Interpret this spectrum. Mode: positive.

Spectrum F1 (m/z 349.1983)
strong (>30%): 349.1980 [C18H30NaO5+ (precursor)]
weak (<5%): 55.0550 [C4H7+] 56.9654 57.0705 [C4H9+] 67.0549 [C5H7+] 79.0545 [C6H7+] 81.0704 [C6H9+] 91.0546 [C7H7+] 105.0701 [C8H9+] 109.0652 [C7H9O+] 109.1014 [C8H13+] 117.0704 [C9H9+] 221.1143 [C11H18NaO3+] 223.9838 251.1259 [C12H20NaO4+ (C6H10O lost)] 281.8014
-> Tentative composition C18H30NaO5+. Estimated probability 0.65. Energy setting: 27.5.

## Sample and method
Source given for the study: Alsophila spinulosa
MS platform: Q Exactive
Dataset: Reference metabolome of Alsophila spinulosa, several tissues, redundant spectra removed
